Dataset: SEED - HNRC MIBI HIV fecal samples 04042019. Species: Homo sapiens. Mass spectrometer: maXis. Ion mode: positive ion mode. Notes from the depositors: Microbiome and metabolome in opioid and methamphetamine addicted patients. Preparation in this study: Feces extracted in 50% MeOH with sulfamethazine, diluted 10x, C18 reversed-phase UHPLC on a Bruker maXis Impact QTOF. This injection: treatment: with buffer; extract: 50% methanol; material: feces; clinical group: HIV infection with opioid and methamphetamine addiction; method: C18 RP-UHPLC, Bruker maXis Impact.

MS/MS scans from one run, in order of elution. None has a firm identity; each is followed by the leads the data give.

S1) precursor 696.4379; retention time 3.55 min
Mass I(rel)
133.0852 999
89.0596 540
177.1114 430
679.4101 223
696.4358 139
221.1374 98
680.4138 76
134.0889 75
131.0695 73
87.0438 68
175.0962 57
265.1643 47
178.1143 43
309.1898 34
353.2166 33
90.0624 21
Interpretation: [M+NH4]+ of C30H62O16, probably HO-PEG15-OH, OCCOCCOCCOCCOCCOCCOCCOCCOCCOCCOCCOCCOCCOCCOCCO. Class: Organooxygen compounds. (p = 0.76).
Ranked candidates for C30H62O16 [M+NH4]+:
  HO-PEG15-OH, OCCOCCOCCOCCOCCOCCOCCOCCOCCOCCOCCOCCOCCOCCOCCO (0.76)
  other (0.24)
Peak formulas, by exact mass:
  m/z 87.0438 C4H7O2+
  m/z 89.0596 C4H9O2+
  m/z 131.0695 C6H11O3+
  m/z 133.0852 C6H13O3+
  m/z 175.0962 C8H15O4+
  m/z 177.1114 C8H17O4+
  m/z 221.1374 C10H21O5+
  m/z 265.1643 C12H25O6+
  m/z 679.4101 C30H63O16+ (loss of NH3)
  m/z 696.4358 C30H66NO16+ precursor

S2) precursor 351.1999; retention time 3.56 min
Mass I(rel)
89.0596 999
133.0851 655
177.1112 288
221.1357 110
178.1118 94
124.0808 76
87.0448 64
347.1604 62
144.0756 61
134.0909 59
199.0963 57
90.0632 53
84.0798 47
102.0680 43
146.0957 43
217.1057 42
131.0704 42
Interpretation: Formula candidates: C16H31O8+ 0.27. Low-mass fragments fit 144.0756 C5H10N3O2+, 133.0851 C6H13O3+, 89.0596 C4H9O2+. Possible markers: 133.0851 (polyethylene glycol unit), 89.0596 (polyethylene glycol unit).

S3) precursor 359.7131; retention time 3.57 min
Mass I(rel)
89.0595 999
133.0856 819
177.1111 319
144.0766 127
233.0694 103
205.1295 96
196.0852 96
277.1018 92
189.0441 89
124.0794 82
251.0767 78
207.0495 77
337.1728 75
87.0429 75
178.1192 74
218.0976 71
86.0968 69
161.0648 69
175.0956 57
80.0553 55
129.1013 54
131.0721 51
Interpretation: Low-mass fragments fit 133.0856 C6H13O3+, 89.0595 C4H9O2+, 86.0968 C5H12N+. Possible markers: 133.0856 (polyethylene glycol unit), 89.0595 (polyethylene glycol unit).

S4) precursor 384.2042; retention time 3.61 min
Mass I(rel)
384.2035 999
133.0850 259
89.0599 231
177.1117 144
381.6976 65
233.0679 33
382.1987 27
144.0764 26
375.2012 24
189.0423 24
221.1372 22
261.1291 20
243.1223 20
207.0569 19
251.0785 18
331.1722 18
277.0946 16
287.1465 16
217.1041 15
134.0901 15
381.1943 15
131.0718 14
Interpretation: Low-mass fragments fit 144.0764 C5H10N3O2+, 89.0599 C4H9O2+. Possible markers: 89.0599 (polyethylene glycol unit).

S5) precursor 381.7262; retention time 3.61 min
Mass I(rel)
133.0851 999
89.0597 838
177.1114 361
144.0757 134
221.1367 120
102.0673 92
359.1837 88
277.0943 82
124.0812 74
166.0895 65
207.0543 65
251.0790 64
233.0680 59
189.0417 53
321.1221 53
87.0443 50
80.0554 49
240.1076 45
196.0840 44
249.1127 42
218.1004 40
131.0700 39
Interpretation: Low-mass fragments fit 144.0757 C5H10N3O2+, 133.0851 C6H13O3+, 89.0597 C4H9O2+, 87.0443 C4H7O2+. Possible markers: 133.0851 (polyethylene glycol unit), 89.0597 (polyethylene glycol unit).

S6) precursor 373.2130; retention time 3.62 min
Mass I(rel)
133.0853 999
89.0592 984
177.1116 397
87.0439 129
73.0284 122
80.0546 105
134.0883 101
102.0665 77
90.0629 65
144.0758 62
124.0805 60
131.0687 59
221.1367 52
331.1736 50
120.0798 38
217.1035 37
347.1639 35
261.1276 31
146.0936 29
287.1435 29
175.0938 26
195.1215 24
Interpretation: Likely magnesium adduct ion: MgC17H35NO4S+. (p = 0.54)

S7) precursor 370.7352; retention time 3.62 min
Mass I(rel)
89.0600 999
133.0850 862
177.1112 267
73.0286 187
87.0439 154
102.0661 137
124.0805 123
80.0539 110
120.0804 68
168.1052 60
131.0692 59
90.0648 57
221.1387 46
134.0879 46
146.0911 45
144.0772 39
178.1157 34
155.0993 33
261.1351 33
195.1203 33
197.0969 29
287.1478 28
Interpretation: Low-mass fragments fit 120.0804 C8H10N+, 89.0600 C4H9O2+, 87.0439 C4H7O2+, 73.0286 C3H5O2+. Possible markers: 89.0600 (polyethylene glycol unit).

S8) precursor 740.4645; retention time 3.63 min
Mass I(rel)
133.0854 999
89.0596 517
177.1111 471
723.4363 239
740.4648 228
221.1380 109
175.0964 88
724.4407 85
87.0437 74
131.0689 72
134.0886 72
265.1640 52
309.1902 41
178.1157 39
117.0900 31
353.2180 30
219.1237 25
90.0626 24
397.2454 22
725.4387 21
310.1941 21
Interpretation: [M+NH4]+ of C32H66O17; best candidate, uncertain: HO-PEG16-OH, OCCOCCOCCOCCOCCOCCOCCOCCOCCOCCOCCOCCOCCOCCOCCOCCO. Class: Organooxygen compounds. (p = 0.69).
Ranked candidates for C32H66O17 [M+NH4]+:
  HO-PEG16-OH, OCCOCCOCCOCCOCCOCCOCCOCCOCCOCCOCCOCCOCCOCCOCCOCCO (0.69)
  other (0.31)
Peak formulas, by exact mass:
  m/z 87.0437 C4H7O2+
  m/z 89.0596 C4H9O2+
  m/z 131.0689 C6H11O3+
  m/z 133.0854 C6H13O3+
  m/z 175.0964 C8H15O4+
  m/z 177.1111 C8H17O4+
  m/z 221.1380 C10H21O5+
  m/z 265.1640 C12H25O6+
  m/z 309.1902 C14H29O7+
  m/z 723.4363 C32H67O17+ (loss of NH3)
  m/z 740.4648 C32H70NO17+ precursor

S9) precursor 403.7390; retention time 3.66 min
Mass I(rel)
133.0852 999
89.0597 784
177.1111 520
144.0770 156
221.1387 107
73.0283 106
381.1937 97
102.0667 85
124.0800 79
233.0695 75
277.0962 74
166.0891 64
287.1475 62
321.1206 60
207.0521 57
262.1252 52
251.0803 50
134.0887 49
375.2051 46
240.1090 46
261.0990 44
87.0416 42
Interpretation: Low-mass fragments fit 133.0852 C6H13O3+, 89.0597 C4H9O2+, 73.0283 C3H5O2+. Possible markers: 133.0852 (polyethylene glycol unit), 89.0597 (polyethylene glycol unit).

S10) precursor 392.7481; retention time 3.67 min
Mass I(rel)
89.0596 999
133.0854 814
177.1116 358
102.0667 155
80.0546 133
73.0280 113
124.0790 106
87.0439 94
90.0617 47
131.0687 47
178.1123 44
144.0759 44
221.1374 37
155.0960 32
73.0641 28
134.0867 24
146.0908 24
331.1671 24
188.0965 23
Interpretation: Low-mass fragments fit 133.0854 C6H13O3+, 89.0596 C4H9O2+, 87.0439 C4H7O2+, 73.0280 C3H5O2+. Possible markers: 133.0854 (polyethylene glycol unit), 89.0596 (polyethylene glycol unit).

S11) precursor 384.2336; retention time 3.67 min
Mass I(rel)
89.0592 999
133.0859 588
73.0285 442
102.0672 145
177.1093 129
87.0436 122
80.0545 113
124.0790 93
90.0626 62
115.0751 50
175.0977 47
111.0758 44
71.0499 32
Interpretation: Low-mass fragments fit 133.0859 C6H13O3+, 89.0592 C4H9O2+, 87.0436 C4H7O2+, 73.0285 C3H5O2+. Possible markers: 133.0859 (polyethylene glycol unit), 89.0592 (polyethylene glycol unit).

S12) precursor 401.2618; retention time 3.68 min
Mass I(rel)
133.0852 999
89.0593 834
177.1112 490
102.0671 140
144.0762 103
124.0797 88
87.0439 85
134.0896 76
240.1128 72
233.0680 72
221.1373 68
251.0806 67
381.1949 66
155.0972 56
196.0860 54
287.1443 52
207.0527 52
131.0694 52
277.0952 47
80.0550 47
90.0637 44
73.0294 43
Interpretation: Low-mass fragments fit 144.0762 C5H10N3O2+, 133.0852 C6H13O3+, 89.0593 C4H9O2+, 87.0439 C4H7O2+. Possible markers: 133.0852 (polyethylene glycol unit), 89.0593 (polyethylene glycol unit).

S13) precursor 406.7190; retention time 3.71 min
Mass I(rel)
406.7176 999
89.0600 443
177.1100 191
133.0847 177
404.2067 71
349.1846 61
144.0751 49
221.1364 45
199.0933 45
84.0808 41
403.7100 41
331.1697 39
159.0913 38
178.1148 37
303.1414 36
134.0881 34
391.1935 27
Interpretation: Low-mass fragments fit 159.0913 C10H11N2+, 89.0600 C4H9O2+, 84.0808 C5H10N+. Possible markers: 89.0600 (polyethylene glycol unit).

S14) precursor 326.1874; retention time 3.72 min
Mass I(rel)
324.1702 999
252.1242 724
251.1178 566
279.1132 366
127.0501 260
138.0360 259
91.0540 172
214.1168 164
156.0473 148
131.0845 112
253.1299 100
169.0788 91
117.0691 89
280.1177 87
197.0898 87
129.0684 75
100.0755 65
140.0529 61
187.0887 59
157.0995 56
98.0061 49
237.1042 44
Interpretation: Low-mass fragments fit 131.0845 C10H11+, 127.0501 C5H7N2O2+, 117.0691 C9H9+, 100.0755 C5H10NO+, 91.0540 C7H7+. Possible markers: 91.0540 (benzyl or tropylium).

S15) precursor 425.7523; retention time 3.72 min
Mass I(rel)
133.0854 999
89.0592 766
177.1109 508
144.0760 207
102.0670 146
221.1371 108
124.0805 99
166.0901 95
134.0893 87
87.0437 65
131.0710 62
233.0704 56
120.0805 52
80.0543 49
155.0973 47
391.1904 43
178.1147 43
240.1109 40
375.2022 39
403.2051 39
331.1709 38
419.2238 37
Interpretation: Low-mass fragments fit 144.0760 C5H10N3O2+, 133.0854 C6H13O3+, 120.0805 C8H10N+, 89.0592 C4H9O2+, 87.0437 C4H7O2+. Possible markers: 133.0854 (polyethylene glycol unit), 89.0592 (polyethylene glycol unit).

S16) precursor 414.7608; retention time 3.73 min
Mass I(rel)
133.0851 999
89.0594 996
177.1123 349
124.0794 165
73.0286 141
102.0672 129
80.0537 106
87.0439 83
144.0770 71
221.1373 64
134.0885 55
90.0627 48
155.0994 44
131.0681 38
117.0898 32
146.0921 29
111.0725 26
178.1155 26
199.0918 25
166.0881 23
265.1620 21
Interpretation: Low-mass fragments fit 89.0594 C4H9O2+, 87.0439 C4H7O2+, 73.0286 C3H5O2+. Possible markers: 89.0594 (polyethylene glycol unit).

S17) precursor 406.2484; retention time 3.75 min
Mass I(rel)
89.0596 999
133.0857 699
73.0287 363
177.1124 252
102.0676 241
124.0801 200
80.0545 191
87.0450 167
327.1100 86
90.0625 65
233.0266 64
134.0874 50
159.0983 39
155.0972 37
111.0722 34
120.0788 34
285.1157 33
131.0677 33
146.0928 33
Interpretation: Low-mass fragments fit 133.0857 C6H13O3+, 89.0596 C4H9O2+, 73.0287 C3H5O2+. Possible markers: 133.0857 (polyethylene glycol unit), 89.0596 (polyethylene glycol unit).

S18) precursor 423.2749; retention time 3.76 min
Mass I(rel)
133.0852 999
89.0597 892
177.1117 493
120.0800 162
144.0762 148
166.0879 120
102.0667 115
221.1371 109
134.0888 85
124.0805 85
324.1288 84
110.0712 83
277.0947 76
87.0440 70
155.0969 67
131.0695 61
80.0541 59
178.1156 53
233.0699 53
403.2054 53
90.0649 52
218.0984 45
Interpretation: Formula candidates: C24H39O6+ 0.15. Low-mass fragments fit 144.0762 C5H10N3O2+, 133.0852 C6H13O3+, 131.0695 C6H11O3+, 120.0800 C8H10N+, 89.0597 C4H9O2+, 87.0440 C4H7O2+. Possible markers: 133.0852 (polyethylene glycol unit), 120.0800 (phenylalanine immonium), 89.0597 (polyethylene glycol unit).

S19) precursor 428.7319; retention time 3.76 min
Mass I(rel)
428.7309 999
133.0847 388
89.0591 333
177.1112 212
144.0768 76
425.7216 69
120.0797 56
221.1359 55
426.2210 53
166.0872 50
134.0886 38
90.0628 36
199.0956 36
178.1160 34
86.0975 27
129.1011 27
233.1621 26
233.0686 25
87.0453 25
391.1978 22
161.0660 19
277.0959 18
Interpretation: Low-mass fragments fit 120.0797 C8H10N+, 89.0591 C4H9O2+. Possible markers: 89.0591 (polyethylene glycol unit).

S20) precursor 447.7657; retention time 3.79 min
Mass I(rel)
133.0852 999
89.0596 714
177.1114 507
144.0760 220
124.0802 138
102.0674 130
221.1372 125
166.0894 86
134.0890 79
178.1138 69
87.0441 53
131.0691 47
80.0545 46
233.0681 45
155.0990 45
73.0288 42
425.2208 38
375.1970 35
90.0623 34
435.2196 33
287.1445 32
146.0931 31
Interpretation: Low-mass fragments fit 144.0760 C5H10N3O2+, 133.0852 C6H13O3+, 89.0596 C4H9O2+, 87.0441 C4H7O2+. Possible markers: 133.0852 (polyethylene glycol unit), 89.0596 (polyethylene glycol unit).

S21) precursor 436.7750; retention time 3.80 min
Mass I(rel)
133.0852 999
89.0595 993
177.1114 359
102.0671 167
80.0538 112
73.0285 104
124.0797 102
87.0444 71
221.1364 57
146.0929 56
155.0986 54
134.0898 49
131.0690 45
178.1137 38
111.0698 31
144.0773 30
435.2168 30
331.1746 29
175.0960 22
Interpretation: Low-mass fragments fit 133.0852 C6H13O3+, 89.0595 C4H9O2+, 87.0444 C4H7O2+, 73.0285 C3H5O2+. Possible markers: 133.0852 (polyethylene glycol unit), 89.0595 (polyethylene glycol unit).

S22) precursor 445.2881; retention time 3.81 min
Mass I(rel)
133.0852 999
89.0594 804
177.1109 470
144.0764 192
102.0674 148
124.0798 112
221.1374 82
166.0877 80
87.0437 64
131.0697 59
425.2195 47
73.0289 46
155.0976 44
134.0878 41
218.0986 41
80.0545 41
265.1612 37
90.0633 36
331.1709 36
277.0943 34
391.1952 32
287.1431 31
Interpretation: Low-mass fragments fit 144.0764 C5H10N3O2+, 133.0852 C6H13O3+, 131.0697 C6H11O3+, 89.0594 C4H9O2+, 87.0437 C4H7O2+. Possible markers: 133.0852 (polyethylene glycol unit), 89.0594 (polyethylene glycol unit).
